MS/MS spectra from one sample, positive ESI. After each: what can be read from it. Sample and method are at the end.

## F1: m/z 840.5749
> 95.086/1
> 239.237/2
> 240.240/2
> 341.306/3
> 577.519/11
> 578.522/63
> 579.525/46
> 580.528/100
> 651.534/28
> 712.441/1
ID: Tentative composition C46H83NO10P+. RT 741 s.

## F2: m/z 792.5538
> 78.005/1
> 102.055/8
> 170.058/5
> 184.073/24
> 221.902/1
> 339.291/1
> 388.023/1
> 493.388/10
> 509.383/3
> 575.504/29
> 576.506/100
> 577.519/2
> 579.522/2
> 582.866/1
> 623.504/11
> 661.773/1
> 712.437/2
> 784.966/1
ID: Tentative composition C45H79NO8P+. RT 741 s.

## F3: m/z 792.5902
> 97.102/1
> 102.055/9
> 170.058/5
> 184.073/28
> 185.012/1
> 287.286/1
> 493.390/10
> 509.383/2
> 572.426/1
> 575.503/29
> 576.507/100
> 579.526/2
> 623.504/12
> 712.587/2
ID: Tentative composition C46H83NO7P+. RT 742 s.

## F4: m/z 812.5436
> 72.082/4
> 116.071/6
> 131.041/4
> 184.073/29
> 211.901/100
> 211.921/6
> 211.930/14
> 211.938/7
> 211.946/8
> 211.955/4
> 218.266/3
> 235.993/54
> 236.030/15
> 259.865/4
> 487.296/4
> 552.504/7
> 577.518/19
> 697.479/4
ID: Tentative composition C44H79NO10P+. This scan alone may not settle the call. Estimated probability 0.73. RT 743 s.
Peak assignments: 116.071: C5H10NO2+; 184.073: C5H15NO4P+; 577.518: C37H69O4+

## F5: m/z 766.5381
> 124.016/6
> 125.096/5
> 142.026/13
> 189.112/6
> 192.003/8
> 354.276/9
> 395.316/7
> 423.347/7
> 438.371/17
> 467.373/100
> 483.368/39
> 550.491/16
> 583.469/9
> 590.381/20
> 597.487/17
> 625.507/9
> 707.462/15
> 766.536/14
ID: Tentatively CCC=CCC=CCC=CCC=CCC=CCCCC(=O)OCC(COP(=O)(O)OCCN(C)C)OC(=O)CCCCCCCCCCCCCCC or a related isomer (C43H76NO8P, [M+H]+). Likely class: Glycerophospholipids. This scan alone may not settle the call. Estimated probability 0.51. RT 744 s.
Structure candidates for C43H76NO8P [M+H]+, most likely first: CCC=CCC=CCC=CCC=CCC=CCCCC(=O)OCC(COP(=O)(O)OCCN(C)C)OC(=O)CCCCCCCCCCCCCCC 0.16; CCC=CCC=CCC=CCC=CCC=CCCCC(=O)OC(COC(=O)CCCCCCCCCCCCCCC)COP(=O)(O)OCCN(C)C 0.14; CCCCCC=CCC=CCC=CCCCCC(=O)OC(COC(=O)CCCCCCCC=CCC=CCCCCC)COP(=O)(O)OCCN(C)C 0.08; CCCCC=CCCCCCCCC(=O)OC(COC(=O)CCCCCC=CCC=CCC=CCC=CCCCCC)COP(=O)(O)OCCN(C)C 0.03; CCCCC=CCCCCCCCC(=O)OCC(COP(=O)(O)OCCN(C)C)OC(=O)CCCCCC=CCC=CCC=CCC=CCCCCC 0.03; not listed 0.56
Peak assignments: 124.016: C2H7NO3P+; 125.096: C8H13O+; 142.026: C2H9NO4P+; 189.112: C9H17O4+; 395.316: C24H43O4+; 423.347: C26H47O4+; 438.371: C23H53NO4P+; 467.373: C28H51O5+; 583.469: C31H68O7P+; 590.381: C30H57NO8P+; 766.536: precursor

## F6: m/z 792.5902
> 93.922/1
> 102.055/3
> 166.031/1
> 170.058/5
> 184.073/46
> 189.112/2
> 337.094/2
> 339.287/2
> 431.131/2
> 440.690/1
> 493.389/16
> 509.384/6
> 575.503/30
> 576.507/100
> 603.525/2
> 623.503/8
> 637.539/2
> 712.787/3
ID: Tentative composition C46H83NO7P+. RT 745 s.

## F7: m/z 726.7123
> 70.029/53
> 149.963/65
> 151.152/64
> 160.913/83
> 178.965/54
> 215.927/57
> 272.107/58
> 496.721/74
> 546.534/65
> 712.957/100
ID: Tentative composition C49H92NO2+. RT 746 s.

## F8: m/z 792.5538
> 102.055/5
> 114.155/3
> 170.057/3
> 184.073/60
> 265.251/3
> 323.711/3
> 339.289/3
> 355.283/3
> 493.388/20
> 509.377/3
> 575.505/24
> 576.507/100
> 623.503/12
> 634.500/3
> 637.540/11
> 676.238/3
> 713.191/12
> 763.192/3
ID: Tentative composition C45H79NO8P+. RT 747 s.

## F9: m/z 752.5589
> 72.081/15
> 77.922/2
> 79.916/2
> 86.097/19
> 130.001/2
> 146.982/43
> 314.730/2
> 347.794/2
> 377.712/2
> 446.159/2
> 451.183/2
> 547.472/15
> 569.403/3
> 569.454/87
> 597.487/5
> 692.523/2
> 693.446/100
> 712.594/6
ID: Low-mass fragments fit 86.097 C5H12N+, 72.081 C4H10N+. Commonly read as 86.097 (leucine or isoleucine immonium), though other structures fit. No confident formula. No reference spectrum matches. RT 748 s.

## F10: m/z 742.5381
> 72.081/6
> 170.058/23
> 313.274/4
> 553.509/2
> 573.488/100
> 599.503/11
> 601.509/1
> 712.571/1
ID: C41H77NO8P+; most likely C41H76NO8P as [M+H]+. No structure assigned. Estimated probability 0.99. RT 748 s.
Structure candidates for C41H76NO8P [M+H]+, most likely first: CCCCCC=CCC=CCC=CCCCCC(=O)OCC(COP(=O)(O)OCCN(C)C)OC(=O)CCCCCCCCCCCCCCC 0.09; CCCCCC=CCC=CCCCCCCCC(=O)OC(COC(=O)CCCCCCCC=CCCCCCC)COP(=O)(O)OCCN(C)C 0.06; CCCCC=CCCCCCCCC(=O)OC(COC(=O)CCCCCCCCCC=CCC=CCCCCC)COP(=O)(O)OCCN(C)C 0.03; not listed 0.82
Peak assignments: 72.081: C4H10N+; 170.058: C4H13NO4P+; 313.274: C19H37O3+; 573.488: C37H65O4+; 599.503: C39H67O4+

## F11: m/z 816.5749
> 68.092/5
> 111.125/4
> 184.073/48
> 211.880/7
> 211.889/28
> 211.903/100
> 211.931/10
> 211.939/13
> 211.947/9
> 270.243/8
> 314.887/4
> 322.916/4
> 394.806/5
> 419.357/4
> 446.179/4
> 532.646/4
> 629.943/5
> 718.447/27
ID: Tentative composition C44H83NO10P+. This spectrum alone may not be enough to confirm it. Much of the strong signal is not assigned to this ion. RT 748 s.

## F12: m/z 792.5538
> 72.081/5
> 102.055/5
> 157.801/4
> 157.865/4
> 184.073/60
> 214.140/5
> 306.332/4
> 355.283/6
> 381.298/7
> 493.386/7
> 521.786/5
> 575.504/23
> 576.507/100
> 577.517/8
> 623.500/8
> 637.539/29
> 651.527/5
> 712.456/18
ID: Tentative composition C45H79NO8P+. RT 750 s.

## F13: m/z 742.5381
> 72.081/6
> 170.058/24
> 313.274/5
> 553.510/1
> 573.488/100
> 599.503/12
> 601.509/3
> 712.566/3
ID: C41H77NO8P+; most likely C41H76NO8P as [M+H]+. No structure assigned. Likely class: Glycerophospholipids. Estimated probability 0.99. RT 751 s.
Structure candidates for C41H76NO8P [M+H]+, most likely first: CCCCCC=CCC=CCC=CCCCCC(=O)OCC(COP(=O)(O)OCCN(C)C)OC(=O)CCCCCCCCCCCCCCC 0.09; CCCCCC=CCC=CCCCCCCCC(=O)OC(COC(=O)CCCCCCCC=CCCCCCC)COP(=O)(O)OCCN(C)C 0.06; CCCCC=CCCCCCCCC(=O)OC(COC(=O)CCCCCCCCCC=CCC=CCCCCC)COP(=O)(O)OCCN(C)C 0.03; not listed 0.82
Peak assignments: 72.081: C4H10N+; 170.058: C4H13NO4P+; 313.274: C19H37O3+; 573.488: C37H65O4+; 599.503: C39H67O4+

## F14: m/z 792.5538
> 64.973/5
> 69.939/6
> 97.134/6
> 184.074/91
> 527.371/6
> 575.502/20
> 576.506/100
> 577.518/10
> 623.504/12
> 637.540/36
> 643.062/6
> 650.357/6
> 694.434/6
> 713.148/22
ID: Tentative composition C45H79NO8P+. RT 753 s.

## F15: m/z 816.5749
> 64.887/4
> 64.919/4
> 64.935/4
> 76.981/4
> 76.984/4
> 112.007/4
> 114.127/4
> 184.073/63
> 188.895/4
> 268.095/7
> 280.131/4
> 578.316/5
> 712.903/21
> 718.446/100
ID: The ion is C44H83NO10P+. This scan alone may not settle the call. Much of the strong signal is not assigned to this ion. RT 754 s.

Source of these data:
Species: Saccharomyces cerevisiae
Acquired on: Q Exactive
Material: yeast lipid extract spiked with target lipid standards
Method: LC-MS PRM, Q Exactive HF, C18 reverse phase
Study: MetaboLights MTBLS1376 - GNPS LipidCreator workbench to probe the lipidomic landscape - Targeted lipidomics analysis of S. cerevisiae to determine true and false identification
Tags: GNPS Metabolomics MetaboLights
